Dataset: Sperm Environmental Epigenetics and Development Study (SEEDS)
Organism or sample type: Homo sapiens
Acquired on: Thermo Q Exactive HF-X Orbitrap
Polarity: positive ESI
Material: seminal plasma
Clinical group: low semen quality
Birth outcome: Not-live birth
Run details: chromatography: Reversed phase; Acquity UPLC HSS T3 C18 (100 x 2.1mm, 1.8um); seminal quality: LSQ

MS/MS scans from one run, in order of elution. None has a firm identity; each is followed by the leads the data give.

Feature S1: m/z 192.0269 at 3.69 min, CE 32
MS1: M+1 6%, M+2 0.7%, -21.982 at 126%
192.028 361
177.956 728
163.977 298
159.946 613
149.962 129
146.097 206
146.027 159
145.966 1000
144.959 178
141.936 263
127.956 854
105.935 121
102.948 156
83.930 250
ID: Ion formula C7H7NNaO4+; adduct and structure open. Another ion of the same compound would help confirm this. Some main peaks are unassigned, so the spectrum may be mixed.

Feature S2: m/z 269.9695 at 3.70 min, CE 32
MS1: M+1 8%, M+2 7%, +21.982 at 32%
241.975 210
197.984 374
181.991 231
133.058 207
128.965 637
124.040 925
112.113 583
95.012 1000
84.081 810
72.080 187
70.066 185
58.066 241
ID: Mass differences fit CO to 241.975. No confident formula. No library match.

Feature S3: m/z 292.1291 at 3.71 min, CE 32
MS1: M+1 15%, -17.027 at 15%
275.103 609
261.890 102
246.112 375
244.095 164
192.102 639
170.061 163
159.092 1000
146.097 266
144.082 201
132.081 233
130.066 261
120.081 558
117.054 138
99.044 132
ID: [M+H]+ of C14H17N3O4; a weak lead is Trp-Ser, NC(Cc1c[nH]c2ccccc12)C(=O)NC(CO)C(=O)O or something close to it. Class: Carboxylic acids and derivatives.
Possible structures for C14H17N3O4 [M+H]+ (probability): Trp-Ser, NC(Cc1c[nH]c2ccccc12)C(=O)NC(CO)C(=O)O (0.65); something else (0.35)
Annotated peaks: m/z 99.044 C5H7O2+; m/z 117.054 C5H9O3+; m/z 120.081 C8H10N+; m/z 130.066 C9H8N+; m/z 132.081 C9H10N+; m/z 144.082 C10H10N+; m/z 146.097 C10H12N+; m/z 159.092 C10H11N2+; m/z 170.061 C11H8NO+; m/z 192.102 C11H14NO2+; m/z 275.103 C14H15N2O4+

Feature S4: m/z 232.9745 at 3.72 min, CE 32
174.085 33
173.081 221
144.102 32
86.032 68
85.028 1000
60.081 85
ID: Candidate ion formulas, none certain: C7H5O7S+ (38% of fragment height). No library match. The spectrum may be mixed.

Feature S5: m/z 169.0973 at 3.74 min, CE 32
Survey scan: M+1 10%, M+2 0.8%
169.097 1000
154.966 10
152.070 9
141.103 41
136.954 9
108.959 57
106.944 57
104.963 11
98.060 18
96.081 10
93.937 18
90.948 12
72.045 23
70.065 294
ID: Tentatively Cyclo(-Ala-Pro), CC1N=C(O)C2CCCN2C1=O (C8H12N2O2, [M+H]+).
Possible structures for C8H12N2O2 [M+H]+ (probability): Cyclo(-Ala-Pro), CC1N=C(O)C2CCCN2C1=O (0.55); something else (0.45)
Annotated peaks: m/z 70.065 C4H8N+; m/z 72.045 C3H6NO+; m/z 98.060 C5H8NO+; m/z 141.103 C7H13N2O+; m/z 169.097 precursor

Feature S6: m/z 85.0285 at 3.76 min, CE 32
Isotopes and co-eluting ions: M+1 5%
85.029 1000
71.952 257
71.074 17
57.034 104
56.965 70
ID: Best ion formula, uncertain: C4H5O2+. Another ion of the same compound would help confirm this.

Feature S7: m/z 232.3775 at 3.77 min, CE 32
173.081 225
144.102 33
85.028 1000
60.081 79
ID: No confident formula. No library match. The spectrum may be mixed.

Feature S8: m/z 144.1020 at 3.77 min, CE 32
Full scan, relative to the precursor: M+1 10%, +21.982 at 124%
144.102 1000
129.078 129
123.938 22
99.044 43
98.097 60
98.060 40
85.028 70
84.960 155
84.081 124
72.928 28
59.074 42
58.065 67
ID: Ion formula C7H14NO2+; adduct and structure open.
Annotated peaks: m/z 58.065 C3H8N+; m/z 84.081 C5H10N+; m/z 85.028 C4H5O2+; m/z 98.060 C5H8NO+; m/z 98.097 C6H12N+; m/z 99.044 C5H7O2+; m/z 144.102 precursor

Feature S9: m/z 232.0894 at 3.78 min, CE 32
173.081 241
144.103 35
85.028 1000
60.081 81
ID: No confident formula. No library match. The spectrum may be mixed.

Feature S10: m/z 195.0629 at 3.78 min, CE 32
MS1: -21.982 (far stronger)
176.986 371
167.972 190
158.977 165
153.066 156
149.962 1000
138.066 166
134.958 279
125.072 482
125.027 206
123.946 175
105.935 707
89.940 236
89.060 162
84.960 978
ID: Likely inorganic or metal-containing ion. This scan alone may not settle the call.

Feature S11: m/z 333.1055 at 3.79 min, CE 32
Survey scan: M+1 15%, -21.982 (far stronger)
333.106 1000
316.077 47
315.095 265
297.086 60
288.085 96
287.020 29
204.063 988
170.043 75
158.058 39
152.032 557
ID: [M+Na]+ of C14H18N2O6; a weak lead is Glutamyltyrosine, NC(CCC(=O)NC(Cc1ccc(O)cc1)C(=O)O)C(=O)O or something close to it.
Possible structures for C14H18N2O6 [M+Na]+ (probability): Glutamyltyrosine, NC(CCC(=O)NC(Cc1ccc(O)cc1)C(=O)O)C(=O)O (0.13); NC(CCC(=O)OC(=O)C(N)Cc1ccc(O)cc1)C(=O)O (0.06); something else (0.81)
Annotated peaks: m/z 152.032 C5H7NNaO3+; m/z 170.043 C5H9NNaO4+; m/z 204.063 C9H11NNaO3+; m/z 288.085 C13H15NNaO5+; m/z 315.095 C14H16N2NaO5+; m/z 333.106 precursor

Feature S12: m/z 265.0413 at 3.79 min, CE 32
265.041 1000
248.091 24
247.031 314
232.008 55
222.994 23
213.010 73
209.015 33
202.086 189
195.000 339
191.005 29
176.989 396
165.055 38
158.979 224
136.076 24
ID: Mass differences fit H2O to 247.031. Candidate ion formulas, none certain: C16H10O2P+ (62% of fragment height). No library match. The spectrum may be mixed.

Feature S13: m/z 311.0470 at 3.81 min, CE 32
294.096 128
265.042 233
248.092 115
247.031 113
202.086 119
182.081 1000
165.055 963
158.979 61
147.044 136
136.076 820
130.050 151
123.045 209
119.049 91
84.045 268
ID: Small ions: 130.050 C5H8NO3+, 84.045 C4H6NO+. No confident formula. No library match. The spectrum may be mixed.

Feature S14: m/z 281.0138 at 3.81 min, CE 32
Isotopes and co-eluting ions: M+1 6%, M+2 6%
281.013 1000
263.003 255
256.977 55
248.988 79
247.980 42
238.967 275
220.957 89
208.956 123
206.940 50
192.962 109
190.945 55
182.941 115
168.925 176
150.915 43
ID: Likely inorganic or metal-containing ion.

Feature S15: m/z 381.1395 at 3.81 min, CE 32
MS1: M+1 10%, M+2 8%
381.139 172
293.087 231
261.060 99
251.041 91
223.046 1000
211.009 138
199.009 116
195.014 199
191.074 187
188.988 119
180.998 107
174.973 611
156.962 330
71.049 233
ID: Candidate ion formulas, none certain: C15H25O11+ (82% of fragment height). If C15H25O11+: main product ions: 293.087 C11H17O9+, 261.060 C10H13O8+, 251.041 C8H11O9+, 223.046 C7H11O8+, 211.009 C5H7O9+, 199.009 C4H7O9+, 195.014 C5H7O8+, 188.988 C2H5O10+, 180.998 C4H5O8+, 174.973 CH3O10+, 156.962 CHO9+, 71.049 C4H7O+. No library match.

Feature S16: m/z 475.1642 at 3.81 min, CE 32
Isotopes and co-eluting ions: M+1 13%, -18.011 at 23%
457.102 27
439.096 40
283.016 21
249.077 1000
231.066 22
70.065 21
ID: Candidate ion formulas, none certain: C16H28N4NaO11+ (80% of fragment height). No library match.

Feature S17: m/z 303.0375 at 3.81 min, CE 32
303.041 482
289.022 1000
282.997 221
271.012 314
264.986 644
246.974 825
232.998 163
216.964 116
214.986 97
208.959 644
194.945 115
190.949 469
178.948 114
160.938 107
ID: Mass differences fit CH4O to 271.012, C4H8 to 246.974. Candidate ion formulas, none certain: C14H17Cl2OS+ (59% of fragment height). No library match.

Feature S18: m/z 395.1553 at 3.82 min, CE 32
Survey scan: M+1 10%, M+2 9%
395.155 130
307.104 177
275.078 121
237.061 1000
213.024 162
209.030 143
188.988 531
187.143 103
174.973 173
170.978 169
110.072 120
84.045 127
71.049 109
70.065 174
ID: Mass differences fit C12H20O10 to 71.049. Small ions: 110.072 C5H8N3+, 84.045 C4H6NO+, 71.049 C4H7O+, 70.065 C4H8N+. No confident formula. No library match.

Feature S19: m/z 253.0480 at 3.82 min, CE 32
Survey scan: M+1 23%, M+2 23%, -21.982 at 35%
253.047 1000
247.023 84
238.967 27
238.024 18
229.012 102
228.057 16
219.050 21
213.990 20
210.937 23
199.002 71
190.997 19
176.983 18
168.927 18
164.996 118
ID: Best ion formula, uncertain: C13H10NaO4+. Another ion of the same compound would help confirm this.

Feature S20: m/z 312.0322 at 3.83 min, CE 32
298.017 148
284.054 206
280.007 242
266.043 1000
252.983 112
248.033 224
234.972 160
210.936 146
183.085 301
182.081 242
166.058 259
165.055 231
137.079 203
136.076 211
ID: No confident formula. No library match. The spectrum may be mixed.

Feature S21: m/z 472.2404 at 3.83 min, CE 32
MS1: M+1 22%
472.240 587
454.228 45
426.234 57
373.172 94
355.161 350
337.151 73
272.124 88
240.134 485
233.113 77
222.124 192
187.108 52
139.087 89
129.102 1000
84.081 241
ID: C20H34N5O8+; most likely C20H33N5O8 as [M+H]+. No structure assigned.
Possible structures for C20H35N5O9 [M+H-H2O]+ (probability): CC(C)C(NC(=O)C(CC(=O)O)NC(=O)C(CCCCN)NC(=O)C(N)CCC(=O)O)C(=O)O (in silico) (0.15); something else (0.85)
Annotated peaks: m/z 84.081 C5H10N+; m/z 129.102 C6H13N2O+; m/z 139.087 C7H11N2O+; m/z 187.108 C8H15N2O3+; m/z 222.124 C11H16N3O2+; m/z 233.113 C9H17N2O5+; m/z 240.134 C11H18N3O3+; m/z 272.124 C11H18N3O5+; m/z 337.151 C15H21N4O5+; m/z 355.161 C15H23N4O6+; m/z 373.172 C15H25N4O7+; m/z 426.234 C19H32N5O6+; m/z 472.240 precursor

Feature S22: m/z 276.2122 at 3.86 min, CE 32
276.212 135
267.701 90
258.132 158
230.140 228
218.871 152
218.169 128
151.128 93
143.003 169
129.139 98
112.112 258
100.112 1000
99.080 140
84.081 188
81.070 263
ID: Small ions: 129.139 C7H17N2+, 112.112 C7H14N+, 100.112 C6H14N+, 99.080 C6H11O+, 84.081 C5H10N+. No confident formula. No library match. The spectrum may be mixed.

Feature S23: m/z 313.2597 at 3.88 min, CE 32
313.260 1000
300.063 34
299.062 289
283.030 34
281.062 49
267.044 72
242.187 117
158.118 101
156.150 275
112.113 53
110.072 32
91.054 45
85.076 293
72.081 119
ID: Small ions: 158.118 C8H16NO2+, 156.150 C8H18N3+, 112.113 C7H14N+, 110.072 C5H8N3+, 91.054 C7H7+, 85.076 C4H9N2+, 72.081 C4H10N+. No confident formula. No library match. The spectrum may be mixed.

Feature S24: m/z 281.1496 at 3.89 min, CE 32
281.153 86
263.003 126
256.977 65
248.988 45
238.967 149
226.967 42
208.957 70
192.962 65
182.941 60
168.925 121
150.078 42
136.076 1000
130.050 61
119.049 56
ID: C14H21N2O4+; most likely C14H20N2O4 as [M+H]+. No structure assigned. Class: Carboxylic acids and derivatives. The spectrum may be mixed.
Annotated peaks: m/z 119.049 C8H7O+; m/z 130.050 C5H8NO3+; m/z 136.076 C8H10NO+; m/z 281.153 precursor

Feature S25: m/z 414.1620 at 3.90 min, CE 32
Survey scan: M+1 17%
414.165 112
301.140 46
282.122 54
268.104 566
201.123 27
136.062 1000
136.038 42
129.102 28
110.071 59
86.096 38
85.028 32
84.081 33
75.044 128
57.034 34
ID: Mass differences fit C6H10O4 to 268.104. Candidate ion formulas, none certain: C16H24N5O8+ (86% of fragment height). If right, neutral C16H23N5O8, [M+H]+. If C16H24N5O8+: fragments: 301.140 C13H21N2O6+, 268.104 C10H14N5O4+, 136.062 C5H6N5+, 110.071 C5H8N3+, 75.044 C3H7O2+. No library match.

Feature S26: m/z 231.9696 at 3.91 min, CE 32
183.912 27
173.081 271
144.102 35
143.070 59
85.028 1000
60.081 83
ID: Likely inorganic or metal-containing ion. This scan alone may not settle the call. The spectrum may be mixed.

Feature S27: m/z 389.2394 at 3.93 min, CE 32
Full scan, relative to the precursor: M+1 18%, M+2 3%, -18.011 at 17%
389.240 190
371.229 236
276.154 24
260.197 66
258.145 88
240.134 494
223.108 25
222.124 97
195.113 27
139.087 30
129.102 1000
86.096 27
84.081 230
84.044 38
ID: [M+H]+ of C17H32N4O6; a weak lead is Glu-Lys-Leu, CC(C)CC(NC(=O)C(CCCCN)NC(=O)C(N)CCC(=O)O)C(=O)O or something close to it. Class: Polypeptides.
Possible structures for C17H32N4O6 [M+H]+ (probability): Glu-Lys-Leu, CC(C)CC(NC(=O)C(CCCCN)NC(=O)C(N)CCC(=O)O)C(=O)O (0.09); Glu-Lys-Ile, CCC(C)C(NC(=O)C(CCCCN)NC(=O)C(N)CCC(=O)O)C(=O)O (0.05); something else (0.86)
Annotated peaks: m/z 84.081 C5H10N+; m/z 129.102 C6H13N2O+; m/z 240.134 C11H18N3O3+; m/z 258.145 C11H20N3O4+; m/z 260.197 C12H26N3O3+; m/z 371.229 C17H31N4O5+; m/z 389.240 precursor

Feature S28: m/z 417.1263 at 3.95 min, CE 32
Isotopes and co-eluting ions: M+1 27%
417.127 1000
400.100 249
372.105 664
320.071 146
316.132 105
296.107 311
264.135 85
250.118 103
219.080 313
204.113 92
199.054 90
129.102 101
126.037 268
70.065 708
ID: C16H25N4O5S2+; most likely C16H24N4O5S2 as [M+H]+. No structure assigned.
Possible structures for C16H24N4O5S2 [M+H]+ (probability): NC1CSSCC(C(=O)O)NC(=O)C2CCCN2C(=O)C2CCCN2C1=O (in silico) (0.12); something else (0.88)
Annotated peaks: m/z 70.065 C4H8N+; m/z 126.037 C6H8NS+; m/z 129.102 C6H13N2O+; m/z 204.113 C11H14N3O+; m/z 250.118 C12H16N3O3+; m/z 264.135 C13H18N3O3+; m/z 296.107 C13H18N3O3S+; m/z 316.132 C13H22N3O4S+; m/z 320.071 C14H14N3O4S+; m/z 372.105 C15H22N3O4S2+; m/z 400.100 C16H22N3O5S2+; m/z 417.127 precursor

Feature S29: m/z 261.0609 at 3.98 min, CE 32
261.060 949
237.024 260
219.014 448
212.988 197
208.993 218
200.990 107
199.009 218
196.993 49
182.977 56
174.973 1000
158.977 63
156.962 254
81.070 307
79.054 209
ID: Mass differences fit C3H6 to 219.014. No confident formula. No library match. The spectrum may be mixed.
